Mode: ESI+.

{"spectrumId": 1, "precMz": 246.0901, "charge": "1+", "moz": [60.0815, 70.0658, 72.0814, 84.0448, 86.0968, 104.1072, 118.0861, 125.0168, 128.0342, 141.0119, 143.0272, 169.0067, 184.0634, 187.0165, 187.1079, 202.1006, 228.0805, 246.0895], "intensity": [999, 314, 257, 194, 518, 216, 248, 186, 168, 175, 601, 185, 706, 318, 191, 449, 140, 973], "annotation": ["C3H10N+ loss of C6H6N2O3S", "C4H8N+ loss of C5H8N2O3S", "C4H10N+ loss of C5H6N2O3S", "C4H6NO+ loss of C5H10N2O2S", "C5H12N+ loss of C4H4N2O3S", "C5H14NO+ loss of C4H2N2O2S", "C5H12NO2+ loss of C4H4N2OS", "C5H5N2S+ loss of C4H11NO3", "C5H6NO3+ loss of C4H10N2S", "C5H5N2OS+ loss of C4H11NO2", "C5H7N2OS+ loss of C4H9NO2", "C6H5N2O2S+ loss of C3H11NO", "", "C6H7N2O3S+ loss of C3H9N", "C8H15N2O3+ loss of CHNS", "C8H16N3OS+ loss of CO2", "C9H14N3O2S+ loss of H2O", "C9H16N3O3S+ (precursor)"]}
Result: Ion formula probably C9H16N3O3S+. tR 1.6 min.

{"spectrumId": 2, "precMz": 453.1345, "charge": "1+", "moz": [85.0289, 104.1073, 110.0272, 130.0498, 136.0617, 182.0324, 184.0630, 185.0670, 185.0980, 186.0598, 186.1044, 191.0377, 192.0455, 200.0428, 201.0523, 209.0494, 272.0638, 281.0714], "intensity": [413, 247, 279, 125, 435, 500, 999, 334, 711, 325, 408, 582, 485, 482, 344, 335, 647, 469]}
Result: Fragments with one fitting formula: 130.0498 C5H8NO3+, 104.1073 C5H14NO+, 85.0289 C4H5O2+. Commonly read as 104.1073 (choline), though other structures fit. Formula: undetermined. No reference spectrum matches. tR 1.8 min.

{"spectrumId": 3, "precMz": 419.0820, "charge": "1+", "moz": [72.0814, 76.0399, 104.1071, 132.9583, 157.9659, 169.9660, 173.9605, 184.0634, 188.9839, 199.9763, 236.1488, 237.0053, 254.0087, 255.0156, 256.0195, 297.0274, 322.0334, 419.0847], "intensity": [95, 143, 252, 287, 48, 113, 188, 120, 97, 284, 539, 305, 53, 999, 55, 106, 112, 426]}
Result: Fragments with one fitting formula: 104.1071 C5H14NO+, 76.0399 C2H6NO2+, 72.0814 C4H10N+. Commonly read as 104.1071 (choline), though other structures fit. Formula: undetermined. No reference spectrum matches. tR 1.8 min.

{"spectrumId": 4, "precMz": 274.0855, "charge": "1+", "moz": [58.0658, 60.0814, 72.0812, 84.0448, 85.0286, 97.0286, 118.0863, 129.1024, 130.0497, 140.0680, 158.9963, 169.0067, 184.0625, 187.0372, 221.0319, 227.0492, 228.0791, 228.0996], "intensity": [242, 196, 225, 83, 75, 101, 101, 108, 432, 94, 58, 84, 67, 199, 60, 80, 999, 75], "annotation": ["C3H8N+", "C3H10N+", "C4H10N+", "C4H6NO+ loss of C6H10N2O3S", "C4H5O2+ loss of C6H11N3O2S", "C5H5O2+ loss of C5H11N3O2S", "C5H12NO2+ loss of C5H4N2O2S", "C6H13N2O+ loss of C4H3NO3S", "C5H8NO3+ loss of C5H8N2OS", "", "", "C6H5N2O2S+ loss of C4H11NO2", "", "", "", "C9H11N2O3S+ loss of CH5NO", "", ""]}
Result: Ion formula probably C10H16N3O4S+. This scan alone may not settle the call. tR 2.0 min.

{"spectrumId": 5, "precMz": 441.0993, "charge": "1+", "moz": [50.0657, 69.0340, 72.9168, 85.0288, 97.0289, 98.9844, 109.0286, 113.9965, 119.9983, 127.0392, 129.0083, 145.0494, 162.1663, 174.8470, 177.0167, 180.0743, 244.9508], "intensity": [33, 29, 31, 693, 201, 999, 77, 33, 34, 245, 36, 169, 33, 37, 35, 34, 69], "annotation": ["", "", "", "C4H5O2+", "C5H5O2+", "H4O4P+", "C6H5O2+", "", "", "C6H7O3+", "", "C6H9O4+", "", "", "", "", ""]}
Result: Likely formula C12H25O15P ([M+H]+, ion C12H26O15P+). tR 2.4 min.

{"spectrumId": 6, "precMz": 191.1173, "charge": "1+", "moz": [57.0708, 59.0498, 60.0450, 119.0489, 130.0649, 131.0684, 132.0803, 136.9307, 149.0232, 154.9415, 172.9523, 173.0966, 174.0538, 174.0908], "intensity": [10, 70, 30, 58, 999, 49, 66, 48, 12, 113, 83, 13, 27, 106], "annotation": ["", "C3H7O+ loss of C8H8N2", "", "C8H7O+ loss of C3H8N2", "C9H8N+ loss of C2H7NO", "", "C9H10N+ loss of C2H5NO", "", "", "", "", "", "", "C11H12NO+ loss of NH3"]}
Result: Ion formula probably C11H15N2O+. tR 2.7 min.
Ranked candidates for C11H14N2O [M+H]+: Tryptophanol, NC(CO)Cc1c[nH]c2ccccc12 15% | none of these 85%

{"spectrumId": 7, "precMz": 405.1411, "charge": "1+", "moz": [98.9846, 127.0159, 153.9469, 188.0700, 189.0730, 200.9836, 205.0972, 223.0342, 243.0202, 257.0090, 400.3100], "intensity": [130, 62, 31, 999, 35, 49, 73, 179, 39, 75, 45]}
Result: Formula candidates: C21H22N2NaO5+ (83% of fragment height). If right, neutral C21H22N2O5, [M+Na]+. Under C21H22N2NaO5+: assigned ions: 223.0342 C9H7N2O5+, 205.0972 C11H13N2O2+, 188.0700 C11H10NO2+, 127.0159 C7H4NaO+. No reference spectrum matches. tR 2.7 min.

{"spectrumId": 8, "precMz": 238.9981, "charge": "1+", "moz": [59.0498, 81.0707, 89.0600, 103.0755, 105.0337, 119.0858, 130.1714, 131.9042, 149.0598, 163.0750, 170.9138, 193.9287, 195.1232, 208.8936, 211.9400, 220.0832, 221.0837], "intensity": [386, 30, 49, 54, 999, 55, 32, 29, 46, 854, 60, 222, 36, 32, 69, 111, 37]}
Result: Fragments with one fitting formula: 59.0498 C3H7O+. Formula: undetermined. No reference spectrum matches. tR 2.7 min.

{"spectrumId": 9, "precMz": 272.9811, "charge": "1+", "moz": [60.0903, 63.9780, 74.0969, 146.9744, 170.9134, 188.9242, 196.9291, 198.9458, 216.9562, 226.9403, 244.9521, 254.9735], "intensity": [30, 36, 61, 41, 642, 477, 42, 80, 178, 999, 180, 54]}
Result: Mass differences fit C2H6O to 226.9403. Formula: undetermined. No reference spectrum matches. tR 2.8 min.

{"spectrumId": 10, "precMz": 247.1278, "charge": "1+", "moz": [70.0294, 74.0242, 85.0290, 86.0968, 87.1004, 98.9844, 114.0915, 127.0155, 132.1017, 154.9405, 155.1176, 173.0211, 182.9732, 200.9830, 201.0531, 201.1231, 224.9265, 228.9782], "intensity": [418, 141, 59, 999, 47, 888, 137, 479, 396, 48, 137, 40, 158, 223, 55, 686, 61, 68], "annotation": ["C3H4NO+ loss of C7H15NO4", "C2H4NO2+ loss of C8H15NO3", "C4H5O2+ loss of C6H14N2O3", "C5H12N+ loss of C5H7NO5", "", "", "C6H12NO+ loss of C4H7NO4", "", "C6H14NO2+ loss of C4H5NO3", "", "C8H15N2O+ loss of C2H4O4", "", "", "", "", "C9H17N2O3+ loss of CH2O2", "", ""]}
Result: Likely formula C10H18N2O5 ([M+H]+, ion C10H19N2O5+). Class: Carboxylic acids and derivatives. tR 2.9 min.
Ranked candidates for C10H18N2O5 [M+H]+: Asp-Ile, CCC(C)C(NC(=O)C(N)CC(=O)O)C(=O)O 16% | beta-Aspartylleucine, CC(C)CC(NC(=O)CC(N)C(=O)O)C(=O)O 6% | Leu-Asp, CC(C)CC(N)C(=O)NC(CC(=O)O)C(=O)O 5% | none of these 73%

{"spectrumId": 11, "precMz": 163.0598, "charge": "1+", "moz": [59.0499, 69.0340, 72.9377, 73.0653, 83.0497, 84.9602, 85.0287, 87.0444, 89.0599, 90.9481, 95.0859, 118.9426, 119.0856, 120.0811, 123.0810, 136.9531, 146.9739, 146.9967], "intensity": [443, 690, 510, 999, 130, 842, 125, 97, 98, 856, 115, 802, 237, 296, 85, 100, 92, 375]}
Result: Fragments with one fitting formula: 89.0599 C4H9O2+, 87.0444 C4H7O2+, 85.0287 C4H5O2+, 83.0497 C5H7O+, 73.0653 C4H9O+, 69.0340 C4H5O+, 59.0499 C3H7O+. Formula: undetermined. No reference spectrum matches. tR 3.3 min.

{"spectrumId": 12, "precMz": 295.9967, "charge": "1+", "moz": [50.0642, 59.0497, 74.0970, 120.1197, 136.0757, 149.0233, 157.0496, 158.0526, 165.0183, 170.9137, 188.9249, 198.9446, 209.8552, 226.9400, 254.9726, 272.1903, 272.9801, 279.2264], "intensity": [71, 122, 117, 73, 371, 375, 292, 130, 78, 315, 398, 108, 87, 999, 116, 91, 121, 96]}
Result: Reads as inorganic or metal-containing ion. tR 3.3 min.

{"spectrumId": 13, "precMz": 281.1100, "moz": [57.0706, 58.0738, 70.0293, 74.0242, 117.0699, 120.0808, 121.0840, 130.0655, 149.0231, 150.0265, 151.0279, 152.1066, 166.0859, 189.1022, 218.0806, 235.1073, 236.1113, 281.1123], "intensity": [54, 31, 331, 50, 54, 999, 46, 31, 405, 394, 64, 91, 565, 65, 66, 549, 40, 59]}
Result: Fragments with one fitting formula: 120.0808 C8H10N+, 117.0699 C9H9+, 74.0242 C2H4NO2+, 70.0293 C3H4NO+, 57.0706 C4H9+. Commonly read as 120.0808 (phenylalanine immonium), though other structures fit. Formula: undetermined. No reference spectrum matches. tR 4.0 min.

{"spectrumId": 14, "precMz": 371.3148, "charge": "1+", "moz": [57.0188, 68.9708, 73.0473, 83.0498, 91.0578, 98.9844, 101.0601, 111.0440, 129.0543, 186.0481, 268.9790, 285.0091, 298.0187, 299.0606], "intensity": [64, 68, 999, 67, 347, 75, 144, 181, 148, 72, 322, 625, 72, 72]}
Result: Reads as siloxane background ion. tR 6.3 min.

{"spectrumId": 15, "precMz": 94.0654, "charge": "1+", "moz": [56.0095, 56.9652, 67.0548, 94.0654], "intensity": [9, 13, 55, 999], "annotation": ["", "", "C5H7+ loss of HCN", "C6H8N+ (precursor)"]}
Result: Ion formula probably C6H8N+. This scan alone may not settle the call. tR 6.4 min.

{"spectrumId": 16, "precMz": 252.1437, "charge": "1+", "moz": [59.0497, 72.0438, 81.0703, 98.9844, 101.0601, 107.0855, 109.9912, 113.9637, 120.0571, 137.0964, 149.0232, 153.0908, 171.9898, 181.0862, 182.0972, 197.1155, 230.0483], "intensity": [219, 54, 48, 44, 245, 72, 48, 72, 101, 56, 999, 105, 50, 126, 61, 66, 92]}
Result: Ion formula probably C10H22NO6+. This ion alone may not settle the call. Some main peaks are unassigned, so the spectrum may be mixed. tR 7.2 min.

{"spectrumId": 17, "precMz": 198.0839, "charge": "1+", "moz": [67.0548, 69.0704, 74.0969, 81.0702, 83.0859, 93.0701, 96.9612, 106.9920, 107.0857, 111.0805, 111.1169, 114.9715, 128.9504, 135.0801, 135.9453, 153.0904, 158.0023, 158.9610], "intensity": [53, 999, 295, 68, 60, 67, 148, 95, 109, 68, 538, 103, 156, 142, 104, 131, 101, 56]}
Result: Fragments with one fitting formula: 74.0969 C4H12N+. Formula: undetermined. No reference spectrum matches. tR 7.5 min.

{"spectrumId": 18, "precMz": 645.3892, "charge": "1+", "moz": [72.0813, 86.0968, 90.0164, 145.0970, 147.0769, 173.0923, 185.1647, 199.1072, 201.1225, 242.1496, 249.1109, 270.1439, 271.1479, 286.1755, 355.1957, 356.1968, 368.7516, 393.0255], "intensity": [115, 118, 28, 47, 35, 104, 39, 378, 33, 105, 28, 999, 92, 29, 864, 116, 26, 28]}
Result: Fragments with one fitting formula: 173.0923 C7H13N2O3+, 86.0968 C5H12N+, 72.0813 C4H10N+. Formula: undetermined. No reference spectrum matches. tR 7.6 min.

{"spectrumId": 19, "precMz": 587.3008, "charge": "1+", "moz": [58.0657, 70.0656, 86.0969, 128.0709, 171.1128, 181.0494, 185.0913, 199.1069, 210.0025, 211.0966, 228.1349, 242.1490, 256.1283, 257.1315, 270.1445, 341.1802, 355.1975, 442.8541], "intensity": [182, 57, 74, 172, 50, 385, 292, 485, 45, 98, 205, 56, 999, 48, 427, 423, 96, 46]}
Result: Fragments with one fitting formula: 128.0709 C6H10NO2+, 86.0969 C5H12N+, 70.0656 C4H8N+, 58.0657 C3H8N+. Formula: undetermined. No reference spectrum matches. tR 7.6 min.

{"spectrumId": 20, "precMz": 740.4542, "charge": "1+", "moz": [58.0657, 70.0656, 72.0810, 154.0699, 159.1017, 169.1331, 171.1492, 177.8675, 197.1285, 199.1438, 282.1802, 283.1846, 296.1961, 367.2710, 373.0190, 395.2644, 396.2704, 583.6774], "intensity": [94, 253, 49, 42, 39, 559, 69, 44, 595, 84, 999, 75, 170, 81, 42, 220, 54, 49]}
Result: Fragments with one fitting formula: 70.0656 C4H8N+, 58.0657 C3H8N+. Commonly read as 70.0656 (proline immonium), though other structures fit. Formula: undetermined. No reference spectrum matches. tR 7.6 min.

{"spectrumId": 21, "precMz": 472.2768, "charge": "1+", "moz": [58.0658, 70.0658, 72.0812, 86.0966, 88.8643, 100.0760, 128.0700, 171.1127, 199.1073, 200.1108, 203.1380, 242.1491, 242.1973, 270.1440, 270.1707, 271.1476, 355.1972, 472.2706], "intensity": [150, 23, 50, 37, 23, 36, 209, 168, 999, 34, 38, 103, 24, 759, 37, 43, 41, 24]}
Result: Fragments with one fitting formula: 72.0812 C4H10N+, 58.0658 C3H8N+. Formula: undetermined. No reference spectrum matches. tR 7.7 min.

{"spectrumId": 22, "precMz": 362.3251, "charge": "1+", "moz": [60.0451, 67.0548, 70.0657, 81.0702, 95.0857, 107.0859, 109.1018, 136.9365, 137.0595, 153.0907, 282.2819, 299.1646, 308.2934, 309.2976, 326.3046, 344.3143, 345.1671, 362.3258], "intensity": [596, 92, 99, 320, 247, 79, 134, 72, 81, 67, 66, 117, 999, 134, 549, 527, 81, 547], "annotation": ["C2H6NO+", "C5H7+", "C4H8N+", "C6H9+", "C7H11+", "C8H11+", "C8H13+", "", "", "C9H13O2+", "", "", "", "", "C20H40NO2+ loss of 2 H2O", "", "", "C20H44NO4+ (precursor)"]}
Result: Composition C20H44NO4+; not identified further. tR 7.9 min.

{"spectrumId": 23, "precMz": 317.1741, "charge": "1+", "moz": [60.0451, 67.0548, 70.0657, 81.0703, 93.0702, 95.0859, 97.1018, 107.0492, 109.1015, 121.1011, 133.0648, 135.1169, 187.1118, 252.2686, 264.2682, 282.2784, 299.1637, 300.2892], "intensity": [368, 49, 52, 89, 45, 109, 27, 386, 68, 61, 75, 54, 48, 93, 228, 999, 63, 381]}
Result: Likely formula C19H24O4 ([M+H]+, ion C19H25O4+). Some main peaks are unassigned, so the spectrum may be mixed. tR 7.9 min.

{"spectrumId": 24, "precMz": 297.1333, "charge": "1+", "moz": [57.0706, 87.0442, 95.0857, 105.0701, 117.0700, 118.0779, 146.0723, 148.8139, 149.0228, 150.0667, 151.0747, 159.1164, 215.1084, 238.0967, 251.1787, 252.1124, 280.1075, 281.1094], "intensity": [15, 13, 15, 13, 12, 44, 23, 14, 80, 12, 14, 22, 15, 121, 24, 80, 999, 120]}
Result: Ion formula probably C15H21O6+. This scan alone may not settle the call. tR 7.9 min.

{"spectrumId": 25, "precMz": 361.1959, "charge": "1+", "moz": [57.0706, 60.0450, 70.0293, 74.0605, 95.0857, 102.0552, 107.0856, 120.0655, 144.0651, 167.1060, 171.0758, 199.0715, 200.0552, 217.0813, 235.0916, 263.1271, 281.1370, 324.2895], "intensity": [201, 62, 222, 82, 72, 190, 82, 236, 286, 259, 218, 63, 169, 681, 92, 999, 234, 63], "annotation": ["C4H9+", "C2H6NO+", "C3H4NO+", "C3H8NO+", "C7H11+", "C4H8NO2+", "C8H11+", "C4H10NO3+", "C6H10NO3+", "C10H15O2+ loss of C6H14N2O5", "C7H11N2O3+ loss of C9H18O4", "C8H11N2O4+ loss of C8H18O3", "C8H10NO5+ loss of C8H19NO2", "C8H13N2O5+ loss of C8H16O2", "C8H15N2O6+ loss of C8H14O", "C15H19O4+ loss of CH10N2O3", "", ""]}
Result: Ion formula probably C16H29N2O7+. tR 7.9 min.

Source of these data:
Listed for the study as a whole: Bacteria, Fungi
Instrument: Q Exactive Plus
Study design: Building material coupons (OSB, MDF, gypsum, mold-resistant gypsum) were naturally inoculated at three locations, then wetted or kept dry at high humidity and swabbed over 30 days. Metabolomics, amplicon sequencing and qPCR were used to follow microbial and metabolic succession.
Material: building material coupon swab
Setting: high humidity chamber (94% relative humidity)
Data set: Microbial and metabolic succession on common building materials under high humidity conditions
